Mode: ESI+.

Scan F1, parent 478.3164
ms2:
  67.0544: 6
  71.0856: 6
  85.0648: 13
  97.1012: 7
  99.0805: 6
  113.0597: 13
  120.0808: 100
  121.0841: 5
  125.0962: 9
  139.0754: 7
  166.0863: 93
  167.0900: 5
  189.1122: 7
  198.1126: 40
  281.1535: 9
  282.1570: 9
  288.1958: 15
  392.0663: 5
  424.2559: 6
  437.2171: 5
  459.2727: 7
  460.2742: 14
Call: Ion C27H44NO6+, likely [M+H]+ of C27H43NO6; structure open. Likely class: Carboxylic acids and derivatives. A better scan would help confirm this. tR 4.8 min.
Annotated peaks: 67.0544: C5H7+; 71.0856: C5H11+; 85.0648: C5H9O+; 97.1012: C7H13+; 99.0805: C6H11O+; 113.0597: C6H9O2+; 120.0808: C8H10N+; 125.0962: C8H13O+; 139.0754: C8H11O2+; 166.0863: C9H12NO2+; 189.1122: C9H17O4+; 198.1126: C10H16NO3+; 288.1958: C18H26NO2+ (C9H18O4 lost)

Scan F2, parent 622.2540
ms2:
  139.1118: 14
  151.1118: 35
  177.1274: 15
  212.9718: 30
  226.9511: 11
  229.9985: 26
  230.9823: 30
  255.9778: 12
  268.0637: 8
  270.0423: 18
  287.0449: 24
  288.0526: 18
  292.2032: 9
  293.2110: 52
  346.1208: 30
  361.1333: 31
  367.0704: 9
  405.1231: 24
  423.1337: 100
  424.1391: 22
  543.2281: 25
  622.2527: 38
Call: By mass alone: 151.1118 C10H15O+, 139.1118 C9H15O+. Ranked ion formulas (unconfirmed): C32H42NNaO8P+ (score 0.15, explains 97%). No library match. tR 4.9 min.

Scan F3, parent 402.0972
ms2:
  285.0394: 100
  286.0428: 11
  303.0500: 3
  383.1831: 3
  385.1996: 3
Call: Ranked ion formulas (unconfirmed): C15H20N3O8S+ (score 0.21, explains 78%). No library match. tR 5.0 min.

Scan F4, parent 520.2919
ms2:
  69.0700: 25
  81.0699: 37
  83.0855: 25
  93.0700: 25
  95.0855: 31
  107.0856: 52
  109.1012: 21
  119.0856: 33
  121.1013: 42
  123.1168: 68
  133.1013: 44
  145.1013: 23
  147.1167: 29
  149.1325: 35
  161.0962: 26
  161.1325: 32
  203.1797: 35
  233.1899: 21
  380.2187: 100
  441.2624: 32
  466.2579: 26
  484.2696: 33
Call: Tentative composition C28H42NO8+. Another ion of the same compound would help confirm this. tR 5.1 min.
Annotated peaks: 69.0700: C5H9+; 81.0699: C6H9+; 83.0855: C6H11+; 93.0700: C7H9+; 95.0855: C7H11+; 107.0856: C8H11+; 109.1012: C8H13+; 119.0856: C9H11+; 123.1168: C9H15+; 145.1013: C11H13+; 149.1325: C11H17+; 161.0962: C11H13O+; 161.1325: C12H17+; 203.1797: C15H23+; 233.1899: C16H25O+; 380.2187: C21H32O6+•; 441.2624: C27H37O5+ (CH5NO3 lost); 466.2579: C28H36NO5+ (3 H2O lost); 484.2696: C28H38NO6+ (2 H2O lost)

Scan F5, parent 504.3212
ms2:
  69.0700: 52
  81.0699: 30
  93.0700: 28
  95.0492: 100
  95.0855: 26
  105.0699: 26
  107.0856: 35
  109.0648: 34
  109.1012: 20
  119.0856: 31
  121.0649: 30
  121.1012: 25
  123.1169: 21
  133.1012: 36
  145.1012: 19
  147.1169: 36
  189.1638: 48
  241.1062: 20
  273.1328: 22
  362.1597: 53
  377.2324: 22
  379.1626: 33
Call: By mass alone: 145.1012 C11H13+, 123.1169 C9H15+, 121.0649 C8H9O+, 119.0856 C9H11+, 109.1012 C8H13+, 109.0648 C7H9O+, 107.0856 C8H11+, 105.0699 C8H9+, 95.0855 C7H11+, 95.0492 C6H7O+, 93.0700 C7H9+, 81.0699 C6H9+, 69.0700 C5H9+. Formula: undetermined. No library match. tR 5.2 min.

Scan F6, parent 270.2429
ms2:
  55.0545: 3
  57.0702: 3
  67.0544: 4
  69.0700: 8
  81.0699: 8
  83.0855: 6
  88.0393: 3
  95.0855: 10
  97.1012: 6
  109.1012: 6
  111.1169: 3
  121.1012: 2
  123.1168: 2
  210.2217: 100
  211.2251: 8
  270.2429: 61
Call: Ion C16H32NO2+, likely [M+H]+ of C16H31NO2; structure open. tR 5.6 min.
Annotated peaks: 69.0700: C5H9+; 81.0699: C6H9+ (C10H23NO2 lost); 83.0855: C6H11+ (C10H21NO2 lost); 95.0855: C7H11+ (C9H21NO2 lost); 97.1012: C7H13+ (C9H19NO2 lost); 109.1012: C8H13+ (C8H19NO2 lost); 210.2217: C14H28N+ (C2H4O2 lost); 270.2429: C16H32NO2+ precursor

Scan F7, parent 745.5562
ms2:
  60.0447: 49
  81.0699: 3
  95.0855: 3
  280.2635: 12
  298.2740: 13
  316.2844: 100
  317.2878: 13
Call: By mass alone: 60.0447 C2H6NO+. Ranked ion formulas (unconfirmed): C44H77N2O5S+ (score 0.08, explains 97%). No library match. tR 5.7 min.

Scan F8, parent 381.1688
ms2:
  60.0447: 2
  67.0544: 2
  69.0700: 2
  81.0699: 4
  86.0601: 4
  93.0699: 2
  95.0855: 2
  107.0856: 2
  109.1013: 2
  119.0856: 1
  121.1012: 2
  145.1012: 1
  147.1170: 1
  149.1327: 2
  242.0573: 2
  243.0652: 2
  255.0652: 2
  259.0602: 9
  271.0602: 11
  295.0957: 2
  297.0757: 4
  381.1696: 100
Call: Ranked ion formulas (unconfirmed): C15H29N2O7S+ (score 0.61, explains 100%). If C15H29N2O7S+: fragment formulas: 297.0757 C9H17N2O7S+, 295.0957 C10H19N2O6S+, 271.0602 C7H15N2O7S+, 259.0602 C6H15N2O7S+, 255.0652 C7H15N2O6S+, 243.0652 C6H15N2O6S+, 149.1327 C11H17+, 145.1012 C11H13+, 119.0856 C9H11+, 109.1013 C8H13+, 107.0856 C8H11+, 95.0855 C7H11+, 93.0699 C7H9+, 86.0601 C4H8NO+, 81.0699 C6H9+, 69.0700 C5H9+, 67.0544 C5H7+, 60.0447 C2H6NO+. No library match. tR 6.1 min.

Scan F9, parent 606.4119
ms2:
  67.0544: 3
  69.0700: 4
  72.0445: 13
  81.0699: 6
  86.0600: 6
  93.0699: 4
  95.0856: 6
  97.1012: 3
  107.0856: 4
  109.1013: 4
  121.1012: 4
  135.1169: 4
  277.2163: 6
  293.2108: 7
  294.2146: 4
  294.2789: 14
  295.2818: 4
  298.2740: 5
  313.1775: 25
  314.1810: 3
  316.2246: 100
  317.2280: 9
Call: By mass alone: 95.0856 C7H11+, 86.0600 C4H8NO+, 81.0699 C6H9+, 72.0445 C3H6NO+. Formula: undetermined. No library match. tR 6.2 min.

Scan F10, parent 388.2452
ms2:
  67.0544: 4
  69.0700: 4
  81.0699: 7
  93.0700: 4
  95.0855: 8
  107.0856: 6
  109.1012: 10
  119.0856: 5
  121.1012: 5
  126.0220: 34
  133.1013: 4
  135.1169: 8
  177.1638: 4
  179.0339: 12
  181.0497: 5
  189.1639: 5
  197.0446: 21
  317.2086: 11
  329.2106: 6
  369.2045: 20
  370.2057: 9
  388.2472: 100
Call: The ion is C21H35NNaO4+. Likely class: Carboxylic acids and derivatives. Another ion of the same compound would help confirm this. tR 6.3 min.
Annotated peaks: 67.0544: C5H7+; 69.0700: C5H9+; 81.0699: C6H9+; 93.0700: C7H9+; 95.0855: C7H11+; 107.0856: C8H11+; 109.1012: C8H13+; 119.0856: C9H11+; 177.1638: C13H21+; 179.0339: C9H7O4+; 181.0497: C9H9O4+; 189.1639: C14H21+ (C7H14NNaO4 lost); 317.2086: C18H30NaO3+ (C3H5NO lost); 329.2106: C21H29O3+ (H6NNaO lost); 388.2472: C21H35NNaO4+ precursor

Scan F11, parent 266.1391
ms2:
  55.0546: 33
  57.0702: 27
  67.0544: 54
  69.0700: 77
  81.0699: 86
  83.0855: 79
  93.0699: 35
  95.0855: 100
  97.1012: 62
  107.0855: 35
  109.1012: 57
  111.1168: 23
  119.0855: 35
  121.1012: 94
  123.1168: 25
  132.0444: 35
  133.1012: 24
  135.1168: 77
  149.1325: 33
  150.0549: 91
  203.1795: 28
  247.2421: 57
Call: The ion is C14H20NO4+. A better scan would help confirm this. tR 6.4 min.
Annotated peaks: 55.0546: C4H7+; 57.0702: C4H9+; 67.0544: C5H7+ (C9H13NO4 lost); 69.0700: C5H9+ (C9H11NO4 lost); 81.0699: C6H9+ (C8H11NO4 lost); 83.0855: C6H11+ (C8H9NO4 lost); 93.0699: C7H9+ (C7H11NO4 lost); 95.0855: C7H11+ (C7H9NO4 lost); 97.1012: C7H13+ (C7H7NO4 lost); 107.0855: C8H11+ (C6H9NO4 lost); 109.1012: C8H13+ (C6H7NO4 lost); 111.1168: C8H15+ (C6H5NO4 lost); 119.0855: C9H11+ (C5H9NO4 lost); 123.1168: C9H15+ (C5H5NO4 lost); 132.0444: C8H6NO+ (C6H14O3 lost); 149.1325: C11H17+ (C3H3NO4 lost); 150.0549: C8H8NO2+ (C6H12O2 lost)

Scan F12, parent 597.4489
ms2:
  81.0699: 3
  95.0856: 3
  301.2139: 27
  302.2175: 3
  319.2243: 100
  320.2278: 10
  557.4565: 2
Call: Tentative composition C36H62NaO5+. tR 6.5 min.
Annotated peaks: 301.2139: C18H30NaO2+; 319.2243: C18H32NaO3+
Candidates for C36H62O5 [M+Na]+, with the chance of each: CCC=CCC=CCC(O)CCCCCCCCC(=O)OC(CC=CCC=CCC)CCCCCCCCC(=O)O: 0.10; CCC=CCCC(O)CC=CCCCCCCCC(=O)OC(CC=CCCCCCCCC(=O)O)CCC=CCC: 0.05; none of these: 0.85

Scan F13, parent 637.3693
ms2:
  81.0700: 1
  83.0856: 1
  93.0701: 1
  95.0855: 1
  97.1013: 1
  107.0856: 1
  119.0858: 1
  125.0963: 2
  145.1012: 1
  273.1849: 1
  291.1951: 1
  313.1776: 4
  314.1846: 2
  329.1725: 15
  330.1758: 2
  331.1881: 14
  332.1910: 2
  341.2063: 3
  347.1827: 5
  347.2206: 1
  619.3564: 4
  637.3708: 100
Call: By mass alone: 145.1012 C11H13+, 125.0963 C8H13O+, 119.0858 C9H11+, 107.0856 C8H11+, 97.1013 C7H13+, 95.0855 C7H11+, 93.0701 C7H9+, 83.0856 C6H11+, 81.0700 C6H9+. Formula: undetermined. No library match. tR 6.6 min.

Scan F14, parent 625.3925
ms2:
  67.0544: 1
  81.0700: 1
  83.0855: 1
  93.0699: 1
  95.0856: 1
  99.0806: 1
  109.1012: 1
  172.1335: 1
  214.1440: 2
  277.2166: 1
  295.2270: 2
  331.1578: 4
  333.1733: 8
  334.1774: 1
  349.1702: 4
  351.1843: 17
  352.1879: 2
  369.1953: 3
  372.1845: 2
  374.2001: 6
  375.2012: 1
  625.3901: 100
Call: The ion is C32H58NaO10+. A better scan would help confirm this. tR 6.7 min.

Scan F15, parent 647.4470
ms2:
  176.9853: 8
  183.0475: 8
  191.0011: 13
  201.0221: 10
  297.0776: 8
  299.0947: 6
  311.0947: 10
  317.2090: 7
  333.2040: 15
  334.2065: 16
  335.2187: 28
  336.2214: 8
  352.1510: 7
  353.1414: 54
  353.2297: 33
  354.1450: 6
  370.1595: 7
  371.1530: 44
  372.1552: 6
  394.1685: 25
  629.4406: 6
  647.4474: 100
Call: Formula: undetermined. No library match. tR 6.7 min.

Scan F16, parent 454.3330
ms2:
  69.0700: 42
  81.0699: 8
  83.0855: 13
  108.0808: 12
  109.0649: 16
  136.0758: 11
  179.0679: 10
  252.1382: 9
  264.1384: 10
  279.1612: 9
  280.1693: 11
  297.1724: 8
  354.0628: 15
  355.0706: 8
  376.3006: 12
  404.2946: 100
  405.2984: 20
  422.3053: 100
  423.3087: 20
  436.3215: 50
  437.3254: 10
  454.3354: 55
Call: Neutral losses: H2O to 436.3215. Ranked ion formulas (unconfirmed): C29H44NO3+ (score 0.79, explains 72%). If C29H44NO3+: fragments: 436.3215 C29H42NO2+, 422.3053 C28H40NO2+, 404.2946 C28H38NO+, 376.3006 C27H38N+, 280.1693 C19H22NO+, 252.1382 C17H18NO+, 136.0758 C8H10NO+, 109.0649 C7H9O+, 108.0808 C7H10N+, 83.0855 C6H11+, 81.0699 C6H9+, 69.0700 C5H9+. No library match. tR 6.8 min.

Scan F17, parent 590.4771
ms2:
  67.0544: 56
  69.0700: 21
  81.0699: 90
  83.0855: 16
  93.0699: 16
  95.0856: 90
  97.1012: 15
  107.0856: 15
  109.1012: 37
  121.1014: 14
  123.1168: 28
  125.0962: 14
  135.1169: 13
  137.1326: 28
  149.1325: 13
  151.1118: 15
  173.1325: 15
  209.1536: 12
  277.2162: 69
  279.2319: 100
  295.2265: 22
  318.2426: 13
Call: Tentative composition C36H64NO5+. tR 6.8 min.
Annotated peaks: 67.0544: C5H7+; 69.0700: C5H9+; 81.0699: C6H9+; 83.0855: C6H11+; 93.0699: C7H9+; 95.0856: C7H11+; 97.1012: C7H13+; 107.0856: C8H11+; 109.1012: C8H13+; 123.1168: C9H15+; 125.0962: C8H13O+; 137.1326: C10H17+; 149.1325: C11H17+; 151.1118: C10H15O+; 173.1325: C13H17+; 209.1536: C13H21O2+; 277.2162: C18H29O2+; 279.2319: C18H31O2+; 295.2265: C18H31O3+; 318.2426: C20H32NO2+

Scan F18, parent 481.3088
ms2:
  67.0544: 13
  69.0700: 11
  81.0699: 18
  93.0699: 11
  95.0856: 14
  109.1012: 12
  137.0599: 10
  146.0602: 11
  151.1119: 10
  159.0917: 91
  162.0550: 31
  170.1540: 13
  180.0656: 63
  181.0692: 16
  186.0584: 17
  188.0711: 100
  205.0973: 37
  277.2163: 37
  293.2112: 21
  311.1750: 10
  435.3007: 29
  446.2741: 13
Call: Ranked ion formulas (unconfirmed): C26H45N2O4S+ (score 0.58, explains 87%). If right, neutral C26H44N2O4S, [M+H]+. If C26H45N2O4S+: main product ions: 293.2112 C18H29O3+, 277.2163 C18H29O2+, 205.0973 C11H13N2O2+, 188.0711 C11H10NO2+, 186.0584 C8H12NO2S+, 180.0656 C9H10NO3+, 170.1540 C10H20NO+, 162.0550 C9H8NO2+, 159.0917 C10H11N2+, 151.1119 C10H15O+, 146.0602 C9H8NO+, 137.0599 C8H9O2+, 109.1012 C8H13+, 95.0856 C7H11+, 93.0699 C7H9+, 81.0699 C6H9+, 69.0700 C5H9+, 67.0544 C5H7+. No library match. tR 6.8 min.

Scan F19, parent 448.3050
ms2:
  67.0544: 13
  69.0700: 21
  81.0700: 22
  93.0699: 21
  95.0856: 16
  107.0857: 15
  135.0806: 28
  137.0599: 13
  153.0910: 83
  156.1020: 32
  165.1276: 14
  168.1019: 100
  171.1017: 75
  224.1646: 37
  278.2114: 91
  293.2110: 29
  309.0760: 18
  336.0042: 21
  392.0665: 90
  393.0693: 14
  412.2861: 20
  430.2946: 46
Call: Neutral losses: H2O to 430.2946. By mass alone: 171.1017 C9H15O3+, 168.1019 C9H14NO2+, 165.1276 C11H17O+, 156.1020 C8H14NO2+, 153.0910 C9H13O2+, 137.0599 C8H9O2+, 135.0806 C9H11O+, 107.0857 C8H11+, 95.0856 C7H11+, 93.0699 C7H9+, 81.0700 C6H9+, 69.0700 C5H9+, 67.0544 C5H7+. Formula: undetermined. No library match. tR 6.9 min.

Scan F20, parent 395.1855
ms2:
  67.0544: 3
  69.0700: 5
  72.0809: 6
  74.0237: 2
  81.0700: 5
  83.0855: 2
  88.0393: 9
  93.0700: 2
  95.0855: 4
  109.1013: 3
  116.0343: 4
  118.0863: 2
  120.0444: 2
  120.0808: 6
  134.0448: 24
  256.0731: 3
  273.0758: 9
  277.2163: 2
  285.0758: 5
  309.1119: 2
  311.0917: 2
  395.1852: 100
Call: By mass alone: 120.0808 C8H10N+, 118.0863 C5H12NO2+, 116.0343 C4H6NO3+, 109.1013 C8H13+, 95.0855 C7H11+, 93.0700 C7H9+, 88.0393 C3H6NO2+, 83.0855 C6H11+, 81.0700 C6H9+, 74.0237 C2H4NO2+, 72.0809 C4H10N+, 69.0700 C5H9+, 67.0544 C5H7+. Ranked ion formulas (unconfirmed): C16H31N2O7S+ (score 0.08, explains 97%). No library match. tR 6.9 min.

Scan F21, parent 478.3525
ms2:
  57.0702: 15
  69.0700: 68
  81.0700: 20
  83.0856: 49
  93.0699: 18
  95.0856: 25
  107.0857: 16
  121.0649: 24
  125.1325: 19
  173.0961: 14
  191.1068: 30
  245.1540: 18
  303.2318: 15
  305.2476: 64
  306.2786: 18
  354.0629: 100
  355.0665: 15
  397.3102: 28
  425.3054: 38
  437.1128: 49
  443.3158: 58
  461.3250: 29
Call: Ion C28H48NO5+, likely [M+NH4]+ of C28H44O5; structure open. tR 7.1 min.
Annotated peaks: 57.0702: C4H9+; 69.0700: C5H9+; 81.0700: C6H9+; 83.0856: C6H11+; 93.0699: C7H9+; 95.0856: C7H11+; 107.0857: C8H11+; 121.0649: C8H9O+; 125.1325: C9H17+; 173.0961: C12H13O+; 191.1068: C12H15O2+; 245.1540: C16H21O2+; 303.2318: C20H31O2+ (C8H17NO3 lost); 305.2476: C20H33O2+ (C8H15NO3 lost); 306.2786: C20H36NO+ (C8H12O4 lost); 397.3102: C27H41O2+ (CH7NO3 lost); 425.3054: C28H41O3+ (2 H2O + NH3 lost); 443.3158: C28H43O4+ (H2O + NH3 lost); 461.3250: C28H45O5+ (NH3 lost)

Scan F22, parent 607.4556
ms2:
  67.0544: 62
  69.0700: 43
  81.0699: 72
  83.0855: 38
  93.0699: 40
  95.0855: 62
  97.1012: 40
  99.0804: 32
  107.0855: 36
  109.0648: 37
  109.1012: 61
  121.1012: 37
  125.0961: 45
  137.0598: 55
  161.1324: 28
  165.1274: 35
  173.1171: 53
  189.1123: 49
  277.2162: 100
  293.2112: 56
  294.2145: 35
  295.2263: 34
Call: By mass alone: 173.1171 C9H17O3+, 165.1274 C11H17O+, 161.1324 C12H17+, 137.0598 C8H9O2+, 125.0961 C8H13O+, 109.1012 C8H13+, 109.0648 C7H9O+, 107.0855 C8H11+, 99.0804 C6H11O+, 97.1012 C7H13+, 95.0855 C7H11+, 93.0699 C7H9+, 83.0855 C6H11+, 81.0699 C6H9+, 69.0700 C5H9+, 67.0544 C5H7+. Formula: undetermined. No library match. tR 7.3 min.

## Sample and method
Species: Alternaria
MS platform: Q Exactive
Preparation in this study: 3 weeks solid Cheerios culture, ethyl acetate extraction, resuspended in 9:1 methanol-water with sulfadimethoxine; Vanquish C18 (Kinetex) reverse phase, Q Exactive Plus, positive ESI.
Extract: ethyl acetate
Time: 3 weeks
Method: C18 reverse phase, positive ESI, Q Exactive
Material: fungal culture extract
Study: Chemical and Genetic Fungal Diversity
Tags: LCMS, ALTERNARIA
